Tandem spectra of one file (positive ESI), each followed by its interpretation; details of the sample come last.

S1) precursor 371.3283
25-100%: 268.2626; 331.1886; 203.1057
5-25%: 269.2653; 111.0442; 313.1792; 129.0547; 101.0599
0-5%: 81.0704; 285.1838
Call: Fragments with one fitting formula: 129.0547 C6H9O3+, 111.0442 C6H7O2+, 101.0599 C5H9O2+. RT 8.7 min.

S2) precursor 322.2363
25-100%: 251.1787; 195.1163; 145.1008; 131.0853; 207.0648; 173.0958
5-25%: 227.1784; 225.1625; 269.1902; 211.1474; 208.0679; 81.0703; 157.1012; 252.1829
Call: C19H32NO3+; most likely C19H28O3 as [M+NH4]+. No structure assigned. Estimated probability 0.79. RT 8.7 min.
Structure candidates for C19H28O3 [M+NH4]+, most likely first: 7a hydroxy dhea, CC12CCC3C(C(O)C=C4CC(O)CCC43C)C1CCC2=O 35% | CC12CCC3C(CC=C4C(O)CCCC43CO)C1CCC2=O 6% | CC12CCC3C(CC(O)C4=CCCCC43CO)C1CCC2=O 5% | CC12CC(O)C3C(CC=C4CC(O)CCC43C)C1CCC2=O 4% | not listed 50%
Peaks: 81.0703 C6H9+ | 131.0853 C10H11+ | 145.1008 C11H13+ | 157.1012 C12H13+ | 173.0958 C12H13O+ | 211.1474 C16H19+ | 225.1625 C17H21+ | 227.1784 C17H23+ | 251.1787 C19H23+ | 269.1902 C19H25O+

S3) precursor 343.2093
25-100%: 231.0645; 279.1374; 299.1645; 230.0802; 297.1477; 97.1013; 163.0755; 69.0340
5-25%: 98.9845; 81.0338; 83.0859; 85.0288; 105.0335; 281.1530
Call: Fragments with one fitting formula: 97.1013 C7H13+, 85.0288 C4H5O2+, 83.0859 C6H11+, 81.0338 C5H5O+, 69.0340 C4H5O+. RT 8.7 min.

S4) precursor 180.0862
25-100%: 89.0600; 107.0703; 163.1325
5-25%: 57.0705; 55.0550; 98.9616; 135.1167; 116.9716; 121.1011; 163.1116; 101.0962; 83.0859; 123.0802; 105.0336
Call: C6H14NO5+; most likely C6H10O5 as [M+NH4]+. No structure assigned. Estimated probability 0.79. RT 8.7 min.
Structure candidates for C6H10O5 [M+NH4]+, most likely first: 1,6-anhydro-b-glucose, OC1C2COC(O2)C(O)C1O 30% | 3,6-anhydro-galactose, OC1OC2COC(C1O)C2O 9% | conduritol b epoxide, OC1C(O)C(O)C2OC2C1O 5% | not listed 56%
Peaks: 55.0550 C4H7+ | 57.0705 C4H9+ | 89.0600 C4H9O2+ | 107.0703 C4H11O3+

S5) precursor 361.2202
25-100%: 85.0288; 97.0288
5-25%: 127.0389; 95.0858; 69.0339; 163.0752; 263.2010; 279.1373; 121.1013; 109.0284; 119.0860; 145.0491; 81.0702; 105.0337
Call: C18H33O7+; most likely C18H32O7 as [M+H]+. No structure assigned. Estimated probability 0.72. RT 8.7 min.
Peaks: 69.0339 C4H5O+ | 81.0702 C6H9+ | 85.0288 C4H5O2+ | 95.0858 C7H11+ | 97.0288 C5H5O2+ | 105.0337 C7H5O+ | 109.0284 C6H5O2+ | 119.0860 C9H11+ | 121.1013 C9H13+ | 127.0389 C6H7O3+ | 145.0491 C6H9O4+ | 163.0752 C10H11O2+ | 263.2010 C17H27O2+

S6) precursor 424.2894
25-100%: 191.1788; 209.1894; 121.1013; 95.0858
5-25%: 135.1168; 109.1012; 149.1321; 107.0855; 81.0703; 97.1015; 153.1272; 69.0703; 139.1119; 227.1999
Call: Candidate ion formulas, none certain: C20H42NO8+, score 0.76. Under C20H42NO8+: peaks explained: 227.1999 C14H27O2+, 209.1894 C14H25O+, 191.1788 C14H23+, 153.1272 C10H17O+, 149.1321 C11H17+, 139.1119 C9H15O+, 135.1168 C10H15+, 121.1013 C9H13+, 109.1012 C8H13+, 107.0855 C8H11+, 97.1015 C7H13+, 95.0858 C7H11+, 81.0703 C6H9+, 69.0703 C5H9+. RT 8.8 min.

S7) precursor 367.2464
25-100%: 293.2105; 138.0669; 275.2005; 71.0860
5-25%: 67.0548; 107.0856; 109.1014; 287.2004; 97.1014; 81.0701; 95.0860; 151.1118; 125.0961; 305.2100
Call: Ion formula C21H35O5+; adduct and structure open. A better scan would help confirm this. Estimated probability 0.93. RT 9.0 min.
Peaks: 67.0548 C5H7+ | 71.0860 C5H11+ | 81.0701 C6H9+ | 95.0860 C7H11+ | 97.1014 C7H13+ | 107.0856 C8H11+ | 109.1014 C8H13+ | 125.0961 C8H13O+ | 138.0669 C8H10O2+• | 151.1118 C10H15O+ | 275.2005 C18H27O2+ | 287.2004 C19H27O2+ | 293.2105 C18H29O3+ | 305.2100 C19H29O3+

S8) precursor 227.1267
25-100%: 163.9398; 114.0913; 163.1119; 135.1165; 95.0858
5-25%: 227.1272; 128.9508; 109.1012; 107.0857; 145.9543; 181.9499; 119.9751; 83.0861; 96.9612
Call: Best ion formula, uncertain: C12H19O4+. Much of the strong signal is not assigned to this ion. RT 9.0 min.

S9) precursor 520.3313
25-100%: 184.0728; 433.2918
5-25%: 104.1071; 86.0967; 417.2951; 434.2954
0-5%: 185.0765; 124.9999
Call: Fragments with one fitting formula: 104.1071 C5H14NO+, 86.0967 C5H12N+. RT 9.2 min.

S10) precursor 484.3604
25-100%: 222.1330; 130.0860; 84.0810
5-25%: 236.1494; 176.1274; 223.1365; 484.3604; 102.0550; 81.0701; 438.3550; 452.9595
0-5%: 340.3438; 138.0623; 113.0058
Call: C27H50NO6+; most likely C27H49NO6 as [M+H]+. No structure assigned. Estimated probability 0.86. RT 9.2 min.
Peaks: 81.0701 C6H9+ | 84.0810 C5H10N+ | 102.0550 C4H8NO2+ | 130.0860 C6H12NO2+ | 176.1274 C8H18NO3+ | 222.1330 C9H20NO5+ | 236.1494 C10H22NO5+ | 438.3550 C26H48NO4+ | 484.3604 C27H50NO6+ precursor

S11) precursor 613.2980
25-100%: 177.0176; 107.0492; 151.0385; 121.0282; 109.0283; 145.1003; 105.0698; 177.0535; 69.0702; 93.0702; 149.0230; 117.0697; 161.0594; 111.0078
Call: Best ion formula, uncertain: C34H45O10+. Estimated probability 0.58. RT 9.2 min.
Peaks: 69.0702 C5H9+ | 93.0702 C7H9+ | 105.0698 C8H9+ | 107.0492 C7H7O+ | 109.0283 C6H5O2+ | 111.0078 C5H3O3+ | 117.0697 C9H9+ | 121.0282 C7H5O2+ | 145.1003 C11H13+ | 149.0230 C8H5O3+ | 151.0385 C8H7O3+ | 161.0594 C10H9O2+ | 177.0176 C9H5O4+ | 177.0535 C10H9O3+

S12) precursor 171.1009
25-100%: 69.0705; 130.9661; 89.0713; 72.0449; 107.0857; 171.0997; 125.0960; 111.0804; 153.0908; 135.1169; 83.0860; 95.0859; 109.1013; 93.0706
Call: Best ion formula, uncertain: C9H15O3+. May be an in-source fragment. Estimated probability 0.59. RT 9.3 min.
Peaks: 69.0705 C5H9+ | 83.0860 C6H11+ | 93.0706 C7H9+ | 95.0859 C7H11+ | 107.0857 C8H11+ | 109.1013 C8H13+ | 111.0804 C7H11O+ | 125.0960 C8H13O+ | 153.0908 C9H13O2+ | 171.0997 C9H15O3+ precursor

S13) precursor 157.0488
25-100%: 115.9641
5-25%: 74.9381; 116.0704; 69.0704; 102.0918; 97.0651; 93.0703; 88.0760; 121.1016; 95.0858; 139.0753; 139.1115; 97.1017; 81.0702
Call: Best ion formula, uncertain: C7H9O4+. The call may need more than this one scan. Much of the strong signal is not assigned to this ion. RT 9.3 min.

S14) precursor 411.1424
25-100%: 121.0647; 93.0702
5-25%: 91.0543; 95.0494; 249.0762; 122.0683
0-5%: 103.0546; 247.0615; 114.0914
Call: Tentatively Epicocconone, CC=CC=CC=CC(=O)C=C(O)C1=C2C=C3CC(CO)OC=C3C(=O)C2(C)OC1=O (C23H22O7, [M+H]+). Estimated probability 0.66. RT 9.4 min.
Structure candidates for C23H22O7 [M+H]+, most likely first: Epicocconone, CC=CC=CC=CC(=O)C=C(O)C1=C2C=C3CC(CO)OC=C3C(=O)C2(C)OC1=O 66% | not listed 34%
Peaks: 91.0543 C7H7+ | 93.0702 C7H9+ | 95.0494 C6H7O+ | 121.0647 C8H9O+ | 249.0762 C13H13O5+

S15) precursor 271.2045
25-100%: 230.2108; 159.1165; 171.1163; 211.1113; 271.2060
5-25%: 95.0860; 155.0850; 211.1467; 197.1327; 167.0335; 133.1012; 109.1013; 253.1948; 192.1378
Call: Ion formula C19H27O+; adduct and structure open. RT 9.4 min.

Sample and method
Listed for the study as a whole: Bacteria, Fungi
Acquired on: Q Exactive Plus
Sample: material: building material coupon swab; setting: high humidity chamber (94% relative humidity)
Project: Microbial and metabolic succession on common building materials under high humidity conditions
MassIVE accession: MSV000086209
